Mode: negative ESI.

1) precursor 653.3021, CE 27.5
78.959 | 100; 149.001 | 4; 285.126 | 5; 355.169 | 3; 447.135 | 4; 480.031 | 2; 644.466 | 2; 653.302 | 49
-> Tentative composition C33H51O9P2-. Confidence 0.64.
Peak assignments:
78.959: O3P-
285.126: C14H22O4P-
447.135: C19H29O8P2-
653.302: C33H51O9P2- precursor

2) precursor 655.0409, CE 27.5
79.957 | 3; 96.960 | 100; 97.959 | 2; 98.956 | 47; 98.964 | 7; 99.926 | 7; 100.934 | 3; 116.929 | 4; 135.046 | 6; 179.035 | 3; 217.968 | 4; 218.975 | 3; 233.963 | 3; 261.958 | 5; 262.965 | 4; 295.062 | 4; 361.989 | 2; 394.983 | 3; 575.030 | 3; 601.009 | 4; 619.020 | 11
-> Reads as inorganic or metal-containing ion. Confidence 0.65.

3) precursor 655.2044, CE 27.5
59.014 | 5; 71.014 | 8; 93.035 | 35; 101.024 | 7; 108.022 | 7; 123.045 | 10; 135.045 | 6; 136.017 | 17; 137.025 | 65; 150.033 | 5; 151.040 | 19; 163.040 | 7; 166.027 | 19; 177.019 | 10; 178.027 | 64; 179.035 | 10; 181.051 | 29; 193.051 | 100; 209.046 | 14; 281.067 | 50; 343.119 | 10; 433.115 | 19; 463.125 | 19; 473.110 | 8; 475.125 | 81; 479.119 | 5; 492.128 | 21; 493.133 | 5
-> Tentative composition C33H35O14-. Confidence 0.62.
Peak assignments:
59.014: C2H3O2-
71.014: C3H3O2-
93.035: C6H5O-
101.024: C4H5O3-
123.045: C7H7O2-
135.045: C8H7O2-
136.017: C7H4O3-•
137.025: C7H5O3-
151.040: C8H7O3-
163.040: C9H7O3-
166.027: C8H6O4-•
177.019: C9H5O4-
178.027: C9H6O4-•
179.035: C9H7O4-
181.051: C9H9O4-
193.051: C10H9O4-
209.046: C10H9O5-
281.067: C13H13O7-
343.119: C19H19O6-
433.115: C21H21O10-
463.125: C22H23O11- (loss of C11H12O3)
473.110: C23H21O11- (loss of C10H14O3)
475.125: C23H23O11- (loss of C10H12O3)
479.119: C22H23O12- (loss of C11H12O2)
492.128: C23H24O12-•

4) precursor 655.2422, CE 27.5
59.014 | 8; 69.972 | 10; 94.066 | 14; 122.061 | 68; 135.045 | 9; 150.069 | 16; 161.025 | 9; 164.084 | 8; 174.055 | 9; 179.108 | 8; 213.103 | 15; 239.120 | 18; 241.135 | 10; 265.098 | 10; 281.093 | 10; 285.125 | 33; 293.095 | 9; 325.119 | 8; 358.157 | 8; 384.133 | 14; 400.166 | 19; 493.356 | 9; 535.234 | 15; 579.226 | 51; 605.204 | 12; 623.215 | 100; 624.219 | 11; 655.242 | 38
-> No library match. No confident formula. Low-mass fragments fit 122.061 C7H8NO-, 94.066 C6H8N-, 59.014 C2H3O2-.

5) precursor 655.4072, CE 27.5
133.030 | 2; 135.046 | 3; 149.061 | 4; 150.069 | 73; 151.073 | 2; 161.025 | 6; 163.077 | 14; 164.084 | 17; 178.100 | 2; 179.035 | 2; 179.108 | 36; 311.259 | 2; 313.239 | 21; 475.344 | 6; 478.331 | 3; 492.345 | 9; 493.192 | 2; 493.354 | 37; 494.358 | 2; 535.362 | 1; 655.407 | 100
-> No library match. Candidate ion formulas, none certain: C35H59O11-, score 0.51; C36H55N4O7-, score 0.17. If C35H59O11-: fragments: 493.354 C29H49O6-, 475.344 C29H47O5-, 313.239 C18H33O4-, 179.108 C11H15O2-, 163.077 C10H11O2-, 161.025 C9H5O3-, 149.061 C9H9O2-, 135.046 C8H7O2-. Precursor loses C6H10O5 to 493.354.

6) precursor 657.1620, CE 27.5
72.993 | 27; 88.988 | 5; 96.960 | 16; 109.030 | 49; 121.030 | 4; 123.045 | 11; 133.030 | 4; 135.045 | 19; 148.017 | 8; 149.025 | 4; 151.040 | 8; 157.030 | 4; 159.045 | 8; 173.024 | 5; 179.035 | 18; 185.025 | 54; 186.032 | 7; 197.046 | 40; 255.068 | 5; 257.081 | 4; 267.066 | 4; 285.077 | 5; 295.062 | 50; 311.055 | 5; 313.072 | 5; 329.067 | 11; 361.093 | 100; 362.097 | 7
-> Tentative composition C35H29O13-. Confidence 0.84.
Peak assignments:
72.993: C2HO3-
88.988: C2HO4-
109.030: C6H5O2-
121.030: C7H5O2-
123.045: C7H7O2-
133.030: C8H5O2-
135.045: C8H7O2-
149.025: C8H5O3-
151.040: C8H7O3-
159.045: C10H7O2-
179.035: C9H7O4-
197.046: C9H9O5-
255.068: C15H11O4-
267.066: C16H11O4-
285.077: C16H13O5-
295.062: C17H11O5-
313.072: C17H13O6-
329.067: C17H13O7-
361.093: C18H17O8-

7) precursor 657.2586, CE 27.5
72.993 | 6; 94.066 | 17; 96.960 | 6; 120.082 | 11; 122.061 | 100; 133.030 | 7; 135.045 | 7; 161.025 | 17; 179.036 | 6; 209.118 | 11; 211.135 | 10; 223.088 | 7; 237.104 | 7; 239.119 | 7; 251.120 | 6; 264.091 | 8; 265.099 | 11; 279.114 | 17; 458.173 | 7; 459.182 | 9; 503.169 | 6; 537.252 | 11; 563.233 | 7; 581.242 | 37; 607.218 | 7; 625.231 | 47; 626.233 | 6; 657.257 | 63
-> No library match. No confident formula. Low-mass fragments fit 122.061 C7H8NO-, 120.082 C8H10N-, 94.066 C6H8N-, 72.993 C2HO3-.

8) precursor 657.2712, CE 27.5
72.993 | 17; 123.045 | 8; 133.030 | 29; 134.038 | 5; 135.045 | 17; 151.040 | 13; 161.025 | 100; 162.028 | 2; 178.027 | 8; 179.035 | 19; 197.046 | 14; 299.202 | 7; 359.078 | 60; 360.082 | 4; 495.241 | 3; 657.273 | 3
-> Tentative composition C38H41O10-. Confidence 0.51.
Peak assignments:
72.993: C2HO3-
123.045: C7H7O2-
133.030: C8H5O2-
135.045: C8H7O2-
151.040: C8H7O3-
161.025: C9H5O3-
179.035: C9H7O4-
197.046: C9H9O5-
299.202: C20H27O2-
359.078: C18H15O8-
657.273: C38H41O10- precursor

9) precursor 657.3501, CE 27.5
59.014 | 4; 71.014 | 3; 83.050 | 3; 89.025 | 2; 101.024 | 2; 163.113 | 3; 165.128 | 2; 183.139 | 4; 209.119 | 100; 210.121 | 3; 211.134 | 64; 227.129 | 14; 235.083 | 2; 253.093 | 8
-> C33H53O13-; most likely C33H54O13 as [M-H]-. No structure assigned. Confidence 0.73.
Peak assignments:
209.119: C12H17O3-
211.134: C12H19O3-
227.129: C12H19O4-
253.093: C9H17O8-

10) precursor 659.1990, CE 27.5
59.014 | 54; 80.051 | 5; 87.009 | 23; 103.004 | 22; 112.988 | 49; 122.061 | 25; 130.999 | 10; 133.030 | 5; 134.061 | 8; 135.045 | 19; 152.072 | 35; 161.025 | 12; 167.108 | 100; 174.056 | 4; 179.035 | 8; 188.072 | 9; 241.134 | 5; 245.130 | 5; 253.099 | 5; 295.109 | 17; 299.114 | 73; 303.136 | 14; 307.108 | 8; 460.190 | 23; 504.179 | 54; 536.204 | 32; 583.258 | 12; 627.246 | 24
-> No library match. Candidate ion formulas, none certain: C33H31N4O11-, score 0.24. Low-mass fragments fit 152.072 C8H10NO2-, 122.061 C7H8NO-, 103.004 C3H3O4-, 87.009 C3H3O3-, 80.051 C5H6N-, 59.014 C2H3O2-.

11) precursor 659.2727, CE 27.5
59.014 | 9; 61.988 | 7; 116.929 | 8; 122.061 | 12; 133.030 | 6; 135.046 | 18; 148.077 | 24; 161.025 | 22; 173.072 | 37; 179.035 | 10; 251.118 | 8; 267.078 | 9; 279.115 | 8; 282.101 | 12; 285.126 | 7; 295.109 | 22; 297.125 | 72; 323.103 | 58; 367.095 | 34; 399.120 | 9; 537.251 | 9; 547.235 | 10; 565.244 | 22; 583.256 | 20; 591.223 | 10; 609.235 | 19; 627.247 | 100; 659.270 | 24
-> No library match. No confident formula. Precursor loses CH4O to 627.247. Low-mass fragments fit 122.061 C7H8NO-, 59.014 C2H3O2-.

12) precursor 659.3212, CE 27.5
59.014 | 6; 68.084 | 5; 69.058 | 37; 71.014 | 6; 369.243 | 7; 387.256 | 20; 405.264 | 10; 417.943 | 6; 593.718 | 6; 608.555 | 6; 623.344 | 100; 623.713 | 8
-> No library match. No confident formula. Precursor loses HCl to 623.344. Low-mass fragments fit 71.014 C3H3O2-, 59.014 C2H3O2-.

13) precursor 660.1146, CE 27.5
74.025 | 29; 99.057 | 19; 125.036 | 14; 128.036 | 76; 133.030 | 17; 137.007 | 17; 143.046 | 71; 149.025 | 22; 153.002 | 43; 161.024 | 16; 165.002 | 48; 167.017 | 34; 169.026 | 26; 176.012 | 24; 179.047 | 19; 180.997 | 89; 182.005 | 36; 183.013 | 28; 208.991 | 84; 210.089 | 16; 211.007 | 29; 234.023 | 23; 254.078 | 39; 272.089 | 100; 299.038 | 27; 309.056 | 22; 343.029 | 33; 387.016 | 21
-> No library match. No confident formula. Low-mass fragments fit 169.026 C6H5N2O4-, 143.046 C5H7N2O3-, 128.036 C5H6NO3-, 125.036 C5H5N2O2-, 99.057 C4H7N2O-, 74.025 C2H4NO2-.

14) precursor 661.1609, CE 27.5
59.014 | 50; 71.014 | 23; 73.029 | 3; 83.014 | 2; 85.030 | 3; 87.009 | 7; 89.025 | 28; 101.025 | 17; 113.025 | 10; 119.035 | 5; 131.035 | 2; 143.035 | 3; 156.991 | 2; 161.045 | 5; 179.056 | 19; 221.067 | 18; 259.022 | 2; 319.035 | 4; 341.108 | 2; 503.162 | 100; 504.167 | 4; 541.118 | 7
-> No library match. No confident formula. Low-mass fragments fit 113.025 C5H5O3-, 101.025 C4H5O3-, 89.025 C3H5O3-, 87.009 C3H3O3-, 71.014 C3H3O2-, 59.014 C2H3O2-.

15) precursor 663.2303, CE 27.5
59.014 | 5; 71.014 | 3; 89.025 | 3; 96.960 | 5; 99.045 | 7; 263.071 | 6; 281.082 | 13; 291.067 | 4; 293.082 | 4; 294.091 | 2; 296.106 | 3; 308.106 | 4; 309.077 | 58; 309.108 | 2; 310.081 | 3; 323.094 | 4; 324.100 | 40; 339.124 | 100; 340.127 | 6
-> C32H39O15-; most likely C32H40O15 as [M-H]-. No structure assigned. Confidence 0.71.
Peak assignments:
59.014: C2H3O2-
99.045: C5H7O2-
263.071: C17H11O3-
281.082: C17H13O4-
293.082: C18H13O4-
309.077: C18H13O5-
323.094: C19H15O5-
324.100: C19H16O5-•
339.124: C20H19O5-

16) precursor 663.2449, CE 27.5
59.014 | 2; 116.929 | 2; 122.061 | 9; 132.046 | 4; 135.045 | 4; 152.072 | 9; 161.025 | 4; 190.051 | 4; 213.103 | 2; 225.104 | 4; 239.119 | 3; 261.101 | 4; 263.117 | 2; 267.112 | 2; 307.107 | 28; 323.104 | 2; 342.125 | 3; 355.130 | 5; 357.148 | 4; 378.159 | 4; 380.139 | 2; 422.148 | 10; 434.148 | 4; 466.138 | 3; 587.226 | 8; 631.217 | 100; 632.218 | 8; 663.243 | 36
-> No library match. No confident formula. Low-mass fragments fit 152.072 C8H10NO2-, 122.061 C7H8NO-.

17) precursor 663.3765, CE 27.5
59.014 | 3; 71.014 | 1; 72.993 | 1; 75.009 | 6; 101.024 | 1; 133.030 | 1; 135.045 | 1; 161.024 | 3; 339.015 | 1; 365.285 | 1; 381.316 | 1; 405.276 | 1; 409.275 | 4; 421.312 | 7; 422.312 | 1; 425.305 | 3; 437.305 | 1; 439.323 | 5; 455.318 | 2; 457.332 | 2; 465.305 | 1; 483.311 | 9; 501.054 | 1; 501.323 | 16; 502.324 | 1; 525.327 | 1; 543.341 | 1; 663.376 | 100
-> [M-H]- of C36H56O11; a weak lead is CC1(C)CCC2(C(=O)OC3OC(CO)C(O)C(O)C3O)CCC3(C)C(=CCC4C5(C)CC(O)C(O)C(C)(C(=O)O)C5CCC43C)C2C1 or something close to it. Confidence 0.51.
Peak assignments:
59.014: C2H3O2-
71.014: C3H3O2-
72.993: C2HO3-
75.009: C2H3O3-
101.024: C4H5O3-
133.030: C8H5O2-
135.045: C8H7O2-
161.024: C9H5O3-
365.285: C26H37O-
381.316: C27H41O-
409.275: C27H37O3-
421.312: C29H41O2-
425.305: C28H41O3-
437.305: C29H41O3-
439.323: C29H43O3-
455.318: C29H43O4-
457.332: C29H45O4-
483.311: C30H43O5- (loss of C6H12O6)
501.323: C30H45O6- (loss of C6H10O5)
525.327: C25H49O11- (loss of C11H6)
663.376: C36H55O11- precursor

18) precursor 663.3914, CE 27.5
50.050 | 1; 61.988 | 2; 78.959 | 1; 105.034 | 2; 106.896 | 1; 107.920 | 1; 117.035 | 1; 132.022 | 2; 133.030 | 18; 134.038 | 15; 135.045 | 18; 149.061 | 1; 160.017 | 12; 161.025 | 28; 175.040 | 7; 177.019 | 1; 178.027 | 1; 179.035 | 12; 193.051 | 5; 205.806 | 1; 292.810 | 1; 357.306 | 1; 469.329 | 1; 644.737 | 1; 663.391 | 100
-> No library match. Candidate ion formulas, none certain: C40H55O8-, score 0.40.

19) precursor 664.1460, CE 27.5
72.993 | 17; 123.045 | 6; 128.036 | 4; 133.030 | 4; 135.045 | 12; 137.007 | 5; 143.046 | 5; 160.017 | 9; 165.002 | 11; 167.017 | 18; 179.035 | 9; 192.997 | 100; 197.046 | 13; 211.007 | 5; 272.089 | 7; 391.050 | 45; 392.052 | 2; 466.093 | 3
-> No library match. No confident formula. Low-mass fragments fit 123.045 C7H7O2-, 72.993 C2HO3-.
